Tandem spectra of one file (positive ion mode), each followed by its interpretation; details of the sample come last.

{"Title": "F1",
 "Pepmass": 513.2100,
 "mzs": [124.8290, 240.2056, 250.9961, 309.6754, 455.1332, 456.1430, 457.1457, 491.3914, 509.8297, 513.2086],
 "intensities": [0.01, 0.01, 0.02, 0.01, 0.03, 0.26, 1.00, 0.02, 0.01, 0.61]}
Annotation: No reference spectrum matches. Candidate ion formulas, none certain: C27H33N2O6S+, score 0.11. Losses from the precursor: C4H8 to 457.1457. Retention time: 26.4 min.

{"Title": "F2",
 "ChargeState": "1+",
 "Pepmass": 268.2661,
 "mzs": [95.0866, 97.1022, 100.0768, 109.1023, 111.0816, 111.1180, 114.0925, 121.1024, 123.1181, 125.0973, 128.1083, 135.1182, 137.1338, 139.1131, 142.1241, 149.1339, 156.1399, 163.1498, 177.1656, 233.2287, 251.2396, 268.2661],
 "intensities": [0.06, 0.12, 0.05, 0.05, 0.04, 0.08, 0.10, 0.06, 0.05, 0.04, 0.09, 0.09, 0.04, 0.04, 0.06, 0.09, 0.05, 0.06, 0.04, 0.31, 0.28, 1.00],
 "ion": ["C7H11+", "C7H13+", "C5H10NO+", "C8H13+", "C7H11O+", "C8H15+", "C6H12NO+", "C9H13+", "C9H15+", "C8H13O+", "C7H14NO+", "C10H15+", "C10H17+", "C9H15O+", "C8H16NO+", "", "C9H18NO+", "", "", "C17H29+", "C17H31O+", "C17H34NO+ (precursor)"]}
Annotation: Tentatively the lipid FA 17:1 amide (C17H33NO, [M+H]+). Retention time: 27.2 min.

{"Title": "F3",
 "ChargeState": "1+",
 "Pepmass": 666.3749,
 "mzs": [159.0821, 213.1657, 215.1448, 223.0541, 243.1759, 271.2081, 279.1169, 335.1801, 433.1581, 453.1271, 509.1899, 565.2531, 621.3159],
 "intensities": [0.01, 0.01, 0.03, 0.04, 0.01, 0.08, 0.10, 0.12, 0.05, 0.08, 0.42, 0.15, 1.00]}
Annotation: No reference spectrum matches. Candidate ion formulas, none certain: C35H58NO7P2+, score 0.52. If right, neutral C35H57NO7P2, [M+H]+. Assuming C35H58NO7P2+: peaks explained: 621.3159 C33H51O7P2+, 565.2531 C29H43O7P2+, 509.1899 C25H35O7P2+, 453.1271 C21H27O7P2+, 433.1581 C19H31O7P2+, 335.1801 C19H28O3P+, 279.1169 C15H20O3P+, 271.2081 C19H27O+. Losses from the precursor: C2H7N to 621.3159. Retention time: 26.7 min.

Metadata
Organism: Mus musculus
Mass spectrometer: LTQ Orbitrap Velos
Preparation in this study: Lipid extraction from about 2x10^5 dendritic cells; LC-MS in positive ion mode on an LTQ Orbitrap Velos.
Material: dendritic cells
Treatment: mock inoculum
Method: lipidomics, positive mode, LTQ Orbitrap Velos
Time: 24 h
Title: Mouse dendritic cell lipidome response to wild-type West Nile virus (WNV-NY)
Tags: omics, proteomics, West Nile virus
Repository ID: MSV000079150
